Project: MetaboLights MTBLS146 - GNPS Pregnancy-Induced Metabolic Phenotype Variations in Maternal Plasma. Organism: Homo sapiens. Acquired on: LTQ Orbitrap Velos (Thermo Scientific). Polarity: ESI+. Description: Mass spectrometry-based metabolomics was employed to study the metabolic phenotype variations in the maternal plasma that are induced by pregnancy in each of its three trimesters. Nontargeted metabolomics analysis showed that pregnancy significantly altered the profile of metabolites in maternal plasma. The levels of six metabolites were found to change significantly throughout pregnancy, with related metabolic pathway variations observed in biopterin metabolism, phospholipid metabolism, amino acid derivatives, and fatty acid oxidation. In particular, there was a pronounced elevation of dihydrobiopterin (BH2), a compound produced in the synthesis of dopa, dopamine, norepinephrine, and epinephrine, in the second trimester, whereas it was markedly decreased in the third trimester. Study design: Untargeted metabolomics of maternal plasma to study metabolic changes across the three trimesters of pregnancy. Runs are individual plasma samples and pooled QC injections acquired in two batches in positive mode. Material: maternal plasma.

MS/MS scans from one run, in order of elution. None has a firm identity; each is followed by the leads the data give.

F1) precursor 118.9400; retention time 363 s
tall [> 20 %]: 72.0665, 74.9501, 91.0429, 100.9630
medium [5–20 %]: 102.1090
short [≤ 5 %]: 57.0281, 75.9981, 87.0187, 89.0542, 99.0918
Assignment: Likely inorganic or metal-containing ion. This scan alone may not settle the call. Confidence 0.78.

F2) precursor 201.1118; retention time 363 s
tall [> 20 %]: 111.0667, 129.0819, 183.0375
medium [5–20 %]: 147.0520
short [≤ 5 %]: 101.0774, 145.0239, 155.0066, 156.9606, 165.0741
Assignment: Ion formula probably C10H17O4+. This scan alone may not settle the call. Some main peaks are unassigned, so the spectrum may be mixed.

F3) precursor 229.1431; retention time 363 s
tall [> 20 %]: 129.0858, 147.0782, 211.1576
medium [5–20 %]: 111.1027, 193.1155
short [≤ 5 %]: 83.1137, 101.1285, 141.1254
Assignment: Ion formula probably C12H21O4+. This scan alone may not settle the call. Some main peaks are unassigned, so the spectrum may be mixed.

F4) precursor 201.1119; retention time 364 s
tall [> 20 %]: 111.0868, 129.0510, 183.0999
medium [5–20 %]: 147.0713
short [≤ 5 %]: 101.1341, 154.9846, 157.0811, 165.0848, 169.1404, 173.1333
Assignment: Ion formula probably C10H17O4+. This scan alone may not settle the call. Some main peaks are unassigned, so the spectrum may be mixed.

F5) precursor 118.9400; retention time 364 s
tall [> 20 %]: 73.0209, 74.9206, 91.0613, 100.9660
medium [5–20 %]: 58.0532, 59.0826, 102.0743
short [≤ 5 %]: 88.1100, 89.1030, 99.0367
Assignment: Likely inorganic or metal-containing ion. This scan alone may not settle the call. Confidence 0.78.

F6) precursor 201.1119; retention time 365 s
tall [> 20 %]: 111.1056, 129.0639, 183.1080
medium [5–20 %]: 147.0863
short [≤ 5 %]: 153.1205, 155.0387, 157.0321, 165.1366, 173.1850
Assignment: Ion formula probably C10H17O4+. This scan alone may not settle the call. Some main peaks are unassigned, so the spectrum may be mixed.

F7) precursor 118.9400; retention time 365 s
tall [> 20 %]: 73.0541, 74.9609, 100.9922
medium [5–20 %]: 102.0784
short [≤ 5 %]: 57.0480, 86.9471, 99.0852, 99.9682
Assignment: Likely inorganic or metal-containing ion. This scan alone may not settle the call. Confidence 0.78.

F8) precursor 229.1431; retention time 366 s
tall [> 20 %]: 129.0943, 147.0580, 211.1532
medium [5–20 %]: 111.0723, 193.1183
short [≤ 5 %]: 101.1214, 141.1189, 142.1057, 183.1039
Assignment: Ion formula probably C12H21O4+. This scan alone may not settle the call. Some main peaks are unassigned, so the spectrum may be mixed.

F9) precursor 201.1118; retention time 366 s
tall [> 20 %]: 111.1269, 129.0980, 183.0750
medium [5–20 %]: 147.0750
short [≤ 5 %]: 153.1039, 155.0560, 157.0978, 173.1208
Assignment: Ion formula probably C10H17O4+. This scan alone may not settle the call. Some main peaks are unassigned, so the spectrum may be mixed.

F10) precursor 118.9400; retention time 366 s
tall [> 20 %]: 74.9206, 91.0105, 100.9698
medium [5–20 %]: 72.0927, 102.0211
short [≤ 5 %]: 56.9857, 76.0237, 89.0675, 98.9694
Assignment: Likely inorganic or metal-containing ion. This scan alone may not settle the call. Confidence 0.78.

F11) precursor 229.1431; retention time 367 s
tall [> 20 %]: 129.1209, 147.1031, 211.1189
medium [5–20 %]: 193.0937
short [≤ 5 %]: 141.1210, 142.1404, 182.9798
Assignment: Ion formula probably C12H21O4+. This scan alone may not settle the call. Some main peaks are unassigned, so the spectrum may be mixed.

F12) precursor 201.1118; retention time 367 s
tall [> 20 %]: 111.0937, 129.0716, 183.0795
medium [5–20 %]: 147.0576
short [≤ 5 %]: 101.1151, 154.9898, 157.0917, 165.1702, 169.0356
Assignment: Ion formula probably C10H17O4+. This scan alone may not settle the call. Some main peaks are unassigned, so the spectrum may be mixed.

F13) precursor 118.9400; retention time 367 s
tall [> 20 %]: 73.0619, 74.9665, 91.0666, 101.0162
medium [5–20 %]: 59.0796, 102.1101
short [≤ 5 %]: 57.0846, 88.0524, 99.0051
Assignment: Likely inorganic or metal-containing ion. This scan alone may not settle the call. Confidence 0.78.

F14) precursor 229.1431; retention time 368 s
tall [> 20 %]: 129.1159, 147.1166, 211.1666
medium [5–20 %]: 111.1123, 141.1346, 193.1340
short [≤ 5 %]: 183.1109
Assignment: Ion formula probably C12H21O4+. This scan alone may not settle the call. Some main peaks are unassigned, so the spectrum may be mixed.

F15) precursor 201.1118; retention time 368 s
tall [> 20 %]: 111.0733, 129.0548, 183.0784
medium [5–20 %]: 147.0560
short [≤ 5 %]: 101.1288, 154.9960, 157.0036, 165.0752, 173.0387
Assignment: Ion formula probably C10H17O4+. This scan alone may not settle the call. Some main peaks are unassigned, so the spectrum may be mixed.

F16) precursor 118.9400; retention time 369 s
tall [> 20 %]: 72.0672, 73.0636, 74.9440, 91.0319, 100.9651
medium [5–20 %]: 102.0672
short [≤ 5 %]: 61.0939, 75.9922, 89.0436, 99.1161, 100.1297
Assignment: Likely inorganic or metal-containing ion. This scan alone may not settle the call. Confidence 0.78.

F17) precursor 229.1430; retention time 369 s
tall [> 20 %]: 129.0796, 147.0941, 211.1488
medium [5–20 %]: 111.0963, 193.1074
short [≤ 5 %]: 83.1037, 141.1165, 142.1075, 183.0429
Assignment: Ion formula C12H21O4+; adduct and structure open. This scan alone may not settle the call. Some main peaks are unassigned, so the spectrum may be mixed.

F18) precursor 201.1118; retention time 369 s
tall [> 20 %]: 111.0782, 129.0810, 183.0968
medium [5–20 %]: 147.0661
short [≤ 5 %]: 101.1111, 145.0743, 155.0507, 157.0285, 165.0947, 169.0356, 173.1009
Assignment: Ion formula probably C10H17O4+. This scan alone may not settle the call. Some main peaks are unassigned, so the spectrum may be mixed.

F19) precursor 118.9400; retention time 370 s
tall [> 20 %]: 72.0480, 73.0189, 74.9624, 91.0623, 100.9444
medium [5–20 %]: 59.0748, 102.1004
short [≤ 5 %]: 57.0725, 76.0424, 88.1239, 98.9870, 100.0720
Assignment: Likely inorganic or metal-containing ion. This scan alone may not settle the call. Confidence 0.78.

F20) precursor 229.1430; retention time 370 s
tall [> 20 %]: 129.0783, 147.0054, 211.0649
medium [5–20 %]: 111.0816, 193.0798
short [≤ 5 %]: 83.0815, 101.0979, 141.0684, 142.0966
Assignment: Ion formula C12H21O4+; adduct and structure open. This scan alone may not settle the call. Some main peaks are unassigned, so the spectrum may be mixed.

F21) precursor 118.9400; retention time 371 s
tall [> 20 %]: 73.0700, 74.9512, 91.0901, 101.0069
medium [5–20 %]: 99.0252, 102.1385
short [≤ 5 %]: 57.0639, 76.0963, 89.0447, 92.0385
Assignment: Likely inorganic or metal-containing ion. This scan alone may not settle the call. Confidence 0.78.

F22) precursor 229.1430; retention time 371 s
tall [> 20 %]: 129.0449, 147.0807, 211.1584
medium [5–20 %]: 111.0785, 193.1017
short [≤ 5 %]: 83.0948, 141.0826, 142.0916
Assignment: Ion formula probably C12H21O4+. This scan alone may not settle the call. Some main peaks are unassigned, so the spectrum may be mixed.

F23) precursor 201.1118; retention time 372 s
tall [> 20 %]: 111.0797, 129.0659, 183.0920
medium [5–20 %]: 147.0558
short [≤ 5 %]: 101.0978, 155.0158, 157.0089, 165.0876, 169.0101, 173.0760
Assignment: Ion formula probably C10H17O4+. This scan alone may not settle the call. Some main peaks are unassigned, so the spectrum may be mixed.

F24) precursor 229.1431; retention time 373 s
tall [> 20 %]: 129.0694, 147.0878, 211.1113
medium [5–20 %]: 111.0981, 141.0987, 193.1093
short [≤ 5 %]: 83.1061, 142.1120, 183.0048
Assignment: Ion formula probably C12H21O4+. This scan alone may not settle the call. Some main peaks are unassigned, so the spectrum may be mixed.

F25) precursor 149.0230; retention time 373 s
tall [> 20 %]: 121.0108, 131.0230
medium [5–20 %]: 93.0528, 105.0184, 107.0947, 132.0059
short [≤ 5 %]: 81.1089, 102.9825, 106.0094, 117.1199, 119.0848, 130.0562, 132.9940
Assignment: Ion formula probably C8H5O3+. This scan alone may not settle the call. Some main peaks are unassigned, so the spectrum may be mixed.

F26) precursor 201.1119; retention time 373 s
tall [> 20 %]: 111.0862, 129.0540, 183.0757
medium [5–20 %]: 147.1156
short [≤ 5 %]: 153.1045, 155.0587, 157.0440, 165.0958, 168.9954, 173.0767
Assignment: Ion formula probably C10H17O4+. This scan alone may not settle the call. Some main peaks are unassigned, so the spectrum may be mixed.

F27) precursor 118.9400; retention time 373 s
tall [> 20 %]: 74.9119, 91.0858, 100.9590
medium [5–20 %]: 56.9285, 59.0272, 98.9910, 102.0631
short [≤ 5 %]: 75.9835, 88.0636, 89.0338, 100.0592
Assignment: Likely inorganic or metal-containing ion. Confidence 0.80.

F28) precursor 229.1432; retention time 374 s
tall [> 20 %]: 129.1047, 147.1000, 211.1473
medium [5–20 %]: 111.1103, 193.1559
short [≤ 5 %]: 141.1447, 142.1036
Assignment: Ion formula probably C12H21O4+. This scan alone may not settle the call. Some main peaks are unassigned, so the spectrum may be mixed.

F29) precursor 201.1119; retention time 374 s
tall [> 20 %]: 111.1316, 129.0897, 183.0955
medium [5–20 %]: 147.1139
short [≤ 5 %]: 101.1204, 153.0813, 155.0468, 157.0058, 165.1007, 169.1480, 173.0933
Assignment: Ion formula probably C10H17O4+. This scan alone may not settle the call. Some main peaks are unassigned, so the spectrum may be mixed.
